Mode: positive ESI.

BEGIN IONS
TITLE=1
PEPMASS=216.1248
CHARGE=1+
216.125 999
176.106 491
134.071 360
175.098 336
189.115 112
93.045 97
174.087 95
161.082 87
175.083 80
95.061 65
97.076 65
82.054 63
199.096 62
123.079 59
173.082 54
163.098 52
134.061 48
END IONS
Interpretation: Mass differences fit HCN to 189.115. Small ions: 163.098 C7H15O4+, 161.082 C7H13O4+, 97.076 C5H9N2+, 95.061 C5H7N2+, 93.045 C5H5N2+. RT 10.5 min.

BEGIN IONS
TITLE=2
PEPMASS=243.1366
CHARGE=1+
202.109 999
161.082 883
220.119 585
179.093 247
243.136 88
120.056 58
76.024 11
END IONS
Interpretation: Tentative composition C12H15N6+. Another ion of the same compound would help confirm this. RT 10.6 min.

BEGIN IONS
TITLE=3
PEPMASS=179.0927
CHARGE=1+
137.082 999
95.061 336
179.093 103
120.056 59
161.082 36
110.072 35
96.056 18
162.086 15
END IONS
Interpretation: Mass differences fit C2H2O to 137.082. Small ions: 137.082 C5H13O4+, 95.061 C5H7N2+. RT 10.6 min.

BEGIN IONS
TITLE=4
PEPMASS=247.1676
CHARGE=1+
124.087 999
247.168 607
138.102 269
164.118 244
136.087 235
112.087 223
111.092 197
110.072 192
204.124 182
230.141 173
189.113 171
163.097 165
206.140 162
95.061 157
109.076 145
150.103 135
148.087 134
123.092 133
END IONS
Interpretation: Tentative composition C12H19N6+. A better scan would help confirm this. Estimated probability 0.76. RT 10.7 min.
Peak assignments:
  247.168 = precursor
  230.141 = C12H16N5+
  148.087 = C8H10N3+
  123.092 = C7H11N2+
  112.087 = C5H10N3+
  111.092 = C6H11N2+
  110.072 = C5H8N3+
  109.076 = C6H9N2+
  95.061 = C5H7N2+

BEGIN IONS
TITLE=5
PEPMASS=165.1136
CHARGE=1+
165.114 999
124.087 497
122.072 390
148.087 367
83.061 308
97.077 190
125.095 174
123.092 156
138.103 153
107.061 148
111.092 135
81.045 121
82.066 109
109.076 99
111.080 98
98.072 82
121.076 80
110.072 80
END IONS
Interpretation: The ion at 83.061 would be the monomer if this is a proton-bound dimer. Mass differences fit NH3 to 148.087, HCN to 138.103. Small ions: 110.072 C5H8N3+, 98.072 C4H8N3+, 97.077 C5H9N2+, 83.061 C4H7N2+, 82.066 C5H8N+, 81.045 C4H5N2+. Possible markers: 110.072 (histidine immonium). RT 10.7 min.

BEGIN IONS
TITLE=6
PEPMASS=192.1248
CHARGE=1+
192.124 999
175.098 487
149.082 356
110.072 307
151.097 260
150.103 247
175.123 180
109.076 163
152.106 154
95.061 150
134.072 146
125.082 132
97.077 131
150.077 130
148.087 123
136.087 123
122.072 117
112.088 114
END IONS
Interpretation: Mass differences fit NH3 to 175.098, C3H6 to 150.077. Small ions: 150.077 C5H12NO4+, 149.082 C6H13O4+, 112.088 C5H10N3+, 110.072 C5H8N3+, 97.077 C5H9N2+, 95.061 C5H7N2+. Possible markers: 110.072 (histidine immonium). RT 10.5 min.

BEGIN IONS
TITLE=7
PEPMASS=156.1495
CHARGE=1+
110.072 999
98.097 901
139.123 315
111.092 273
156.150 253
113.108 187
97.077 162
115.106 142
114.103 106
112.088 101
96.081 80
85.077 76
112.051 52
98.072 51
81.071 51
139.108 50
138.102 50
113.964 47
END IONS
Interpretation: Ion C8H18N3+, likely [M+H]+ of C8H17N3; structure open. Estimated probability 0.82. RT 10.7 min.
Peak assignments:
  156.150 = precursor
  114.103 = C5H12N3+
  113.108 = C6H13N2+
  112.088 = C5H10N3+
  111.092 = C6H11N2+
  98.097 = C6H12N+
  98.072 = C4H8N3+
  97.077 = C5H9N2+
  96.081 = C6H10N+
  85.077 = C4H9N2+
  81.071 = C6H9+

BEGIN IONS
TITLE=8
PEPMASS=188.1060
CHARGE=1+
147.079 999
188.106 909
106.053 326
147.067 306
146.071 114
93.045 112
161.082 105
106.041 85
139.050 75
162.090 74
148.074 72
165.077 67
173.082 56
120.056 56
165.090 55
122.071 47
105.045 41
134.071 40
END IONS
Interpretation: Small ions: 173.082 C8H13O4+, 161.082 C7H13O4+, 147.067 C6H11O4+. RT 10.5 min.

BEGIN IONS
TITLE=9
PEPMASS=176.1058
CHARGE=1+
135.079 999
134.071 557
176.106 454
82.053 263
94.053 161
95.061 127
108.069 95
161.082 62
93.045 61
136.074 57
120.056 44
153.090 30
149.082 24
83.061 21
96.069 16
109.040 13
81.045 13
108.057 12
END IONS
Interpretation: Small ions: 161.082 C7H13O4+. RT 10.7 min.

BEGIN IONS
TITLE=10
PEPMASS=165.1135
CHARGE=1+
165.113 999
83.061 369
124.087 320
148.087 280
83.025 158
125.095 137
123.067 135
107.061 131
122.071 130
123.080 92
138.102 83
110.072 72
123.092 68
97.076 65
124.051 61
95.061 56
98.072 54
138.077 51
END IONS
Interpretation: The ion at 83.061 would be the monomer if this is a proton-bound dimer. Mass differences fit NH3 to 148.087, HCN to 138.102, C3H6 to 123.067. Small ions: 110.072 C5H8N3+, 97.076 C5H9N2+, 83.061 C4H7N2+. Possible markers: 110.072 (histidine immonium). RT 10.6 min.

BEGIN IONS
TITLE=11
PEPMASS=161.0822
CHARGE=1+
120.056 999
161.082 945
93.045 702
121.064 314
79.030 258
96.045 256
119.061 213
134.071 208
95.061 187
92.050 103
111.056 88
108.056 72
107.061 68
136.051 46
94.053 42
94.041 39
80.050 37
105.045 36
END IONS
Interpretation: Small ions: 96.045 C5H6NO+, 95.061 C5H7N2+, 93.045 C5H5N2+, 92.050 C6H6N+, 79.030 C4H3N2+. RT 10.6 min.

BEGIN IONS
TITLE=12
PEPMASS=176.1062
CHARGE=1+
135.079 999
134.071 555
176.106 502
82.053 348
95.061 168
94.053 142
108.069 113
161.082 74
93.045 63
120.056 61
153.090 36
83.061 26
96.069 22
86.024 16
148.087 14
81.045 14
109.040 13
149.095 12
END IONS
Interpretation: Small ions: 161.082 C7H13O4+. RT 10.6 min.

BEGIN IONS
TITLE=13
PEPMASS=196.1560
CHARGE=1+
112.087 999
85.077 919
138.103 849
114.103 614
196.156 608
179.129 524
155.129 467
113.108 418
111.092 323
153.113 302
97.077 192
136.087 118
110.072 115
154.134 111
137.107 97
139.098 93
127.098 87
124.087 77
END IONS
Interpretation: Tentative composition C9H18N5+. Estimated probability 0.73. RT 10.7 min.
Peak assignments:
  196.156 = precursor
  127.098 = C5H11N4+
  114.103 = C5H12N3+
  113.108 = C6H13N2+
  112.087 = C5H10N3+
  111.092 = C6H11N2+
  110.072 = C5H8N3+
  97.077 = C5H9N2+
  85.077 = C4H9N2+

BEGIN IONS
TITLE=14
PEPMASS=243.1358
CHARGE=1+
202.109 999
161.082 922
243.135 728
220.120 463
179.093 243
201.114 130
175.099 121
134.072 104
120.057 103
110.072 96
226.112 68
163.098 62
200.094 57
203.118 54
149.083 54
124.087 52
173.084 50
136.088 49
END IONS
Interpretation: Small ions: 173.084 C9H9N4+, 163.098 C7H15O4+, 161.082 C7H13O4+, 149.083 C7H9N4+, 110.072 C5H8N3+. RT 10.7 min.

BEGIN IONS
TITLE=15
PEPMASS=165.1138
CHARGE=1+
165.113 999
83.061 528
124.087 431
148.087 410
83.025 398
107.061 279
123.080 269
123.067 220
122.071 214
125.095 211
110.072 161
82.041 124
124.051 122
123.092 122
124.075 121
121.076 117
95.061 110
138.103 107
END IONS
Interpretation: The ion at 83.061 would be the monomer if this is a proton-bound dimer. Mass differences fit NH3 to 148.087, HCN to 138.103, C3H6 to 123.067. Small ions: 123.067 C4H11O4+, 95.061 C5H7N2+, 83.061 C4H7N2+, 82.041 C3H4N3+. RT 10.5 min.

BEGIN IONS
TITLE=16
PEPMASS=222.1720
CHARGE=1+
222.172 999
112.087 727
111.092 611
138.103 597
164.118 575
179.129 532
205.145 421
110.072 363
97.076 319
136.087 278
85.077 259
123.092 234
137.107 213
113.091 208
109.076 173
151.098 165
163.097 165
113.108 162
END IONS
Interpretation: Tentative composition C11H20N5+. Another ion of the same compound would help confirm this. Estimated probability 0.65. RT 10.7 min.
Peak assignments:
  222.172 = precursor
  123.092 = C7H11N2+
  113.108 = C6H13N2+
  112.087 = C5H10N3+
  111.092 = C6H11N2+
  110.072 = C5H8N3+
  109.076 = C6H9N2+
  97.076 = C5H9N2+
  85.077 = C4H9N2+

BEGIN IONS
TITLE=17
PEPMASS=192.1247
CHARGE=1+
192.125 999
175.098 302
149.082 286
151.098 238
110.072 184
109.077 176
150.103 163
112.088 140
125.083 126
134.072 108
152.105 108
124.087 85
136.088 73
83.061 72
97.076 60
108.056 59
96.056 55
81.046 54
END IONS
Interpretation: Mass differences fit NH3 to 175.098. Small ions: 151.098 C6H15O4+, 149.082 C6H13O4+, 112.088 C5H10N3+, 109.077 C6H9N2+, 108.056 C5H6N3+, 97.076 C5H9N2+, 83.061 C4H7N2+, 81.046 C4H5N2+. Tentative formulas, best first: C8H18NO4+, score 0.36. RT 10.6 min.

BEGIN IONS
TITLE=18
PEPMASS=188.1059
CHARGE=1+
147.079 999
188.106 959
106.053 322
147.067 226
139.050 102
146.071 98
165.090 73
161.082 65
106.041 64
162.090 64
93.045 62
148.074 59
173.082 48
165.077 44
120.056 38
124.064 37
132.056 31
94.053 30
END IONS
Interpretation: Small ions: 161.082 C7H13O4+, 147.067 C6H11O4+. RT 10.6 min.

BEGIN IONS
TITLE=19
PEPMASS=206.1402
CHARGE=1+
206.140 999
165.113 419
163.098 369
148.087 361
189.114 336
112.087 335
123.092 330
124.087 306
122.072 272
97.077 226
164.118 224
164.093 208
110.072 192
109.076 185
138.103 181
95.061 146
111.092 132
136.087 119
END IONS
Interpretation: Mass differences fit NH3 to 189.114, C3H6 to 164.093. Small ions: 165.113 C7H17O4+, 164.093 C6H14NO4+, 163.098 C7H15O4+, 110.072 C5H8N3+, 97.077 C5H9N2+, 95.061 C5H7N2+. Possible markers: 110.072 (histidine immonium). RT 10.7 min.

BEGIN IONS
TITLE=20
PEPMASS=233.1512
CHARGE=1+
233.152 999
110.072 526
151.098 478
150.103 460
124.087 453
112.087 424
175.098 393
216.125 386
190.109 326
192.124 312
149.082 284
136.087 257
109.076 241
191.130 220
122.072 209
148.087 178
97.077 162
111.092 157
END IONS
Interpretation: Mass differences fit NH3 to 216.125. Small ions: 151.098 C6H15O4+, 149.082 C6H13O4+, 111.092 C6H11N2+, 97.077 C5H9N2+. RT 10.7 min.

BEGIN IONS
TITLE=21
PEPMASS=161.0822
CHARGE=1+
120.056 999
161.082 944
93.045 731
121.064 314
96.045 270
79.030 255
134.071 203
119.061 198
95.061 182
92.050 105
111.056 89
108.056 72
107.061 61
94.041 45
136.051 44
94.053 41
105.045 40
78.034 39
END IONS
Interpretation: Small ions: 108.056 C5H6N3+, 96.045 C5H6NO+, 95.061 C5H7N2+, 93.045 C5H5N2+, 92.050 C6H6N+, 79.030 C4H3N2+. RT 10.5 min.

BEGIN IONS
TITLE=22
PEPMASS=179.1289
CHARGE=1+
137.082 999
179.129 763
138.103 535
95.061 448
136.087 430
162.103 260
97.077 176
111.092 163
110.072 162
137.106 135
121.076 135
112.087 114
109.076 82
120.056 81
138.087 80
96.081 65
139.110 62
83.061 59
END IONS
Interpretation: Mass differences fit NH3 to 162.103, C3H6 to 137.082. Small ions: 137.082 C5H13O4+, 112.087 C5H10N3+, 97.077 C5H9N2+, 96.081 C6H10N+, 95.061 C5H7N2+, 83.061 C4H7N2+. RT 10.7 min.

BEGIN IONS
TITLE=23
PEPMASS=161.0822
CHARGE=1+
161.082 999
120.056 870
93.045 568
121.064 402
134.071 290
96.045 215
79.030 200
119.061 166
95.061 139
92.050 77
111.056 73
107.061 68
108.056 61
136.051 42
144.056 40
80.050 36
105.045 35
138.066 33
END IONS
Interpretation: Small ions: 96.045 C5H6NO+, 95.061 C5H7N2+, 93.045 C5H5N2+, 92.050 C6H6N+, 79.030 C4H3N2+. RT 10.7 min.

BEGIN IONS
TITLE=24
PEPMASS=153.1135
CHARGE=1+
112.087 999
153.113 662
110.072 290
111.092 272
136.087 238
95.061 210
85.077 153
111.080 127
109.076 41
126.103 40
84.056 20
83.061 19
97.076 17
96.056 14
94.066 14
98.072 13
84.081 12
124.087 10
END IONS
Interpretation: Small ions: 95.061 C5H7N2+, 85.077 C4H9N2+. RT 10.7 min.

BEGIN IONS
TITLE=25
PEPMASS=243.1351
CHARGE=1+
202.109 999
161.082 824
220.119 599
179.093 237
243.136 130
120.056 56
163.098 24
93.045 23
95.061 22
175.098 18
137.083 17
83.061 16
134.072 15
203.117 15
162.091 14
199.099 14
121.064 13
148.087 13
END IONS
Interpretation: Tentative composition C10H16N6Na+. Another ion of the same compound would help confirm this. RT 10.6 min.

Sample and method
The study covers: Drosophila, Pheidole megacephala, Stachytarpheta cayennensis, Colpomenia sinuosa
MS platform: Q Exactive
Method: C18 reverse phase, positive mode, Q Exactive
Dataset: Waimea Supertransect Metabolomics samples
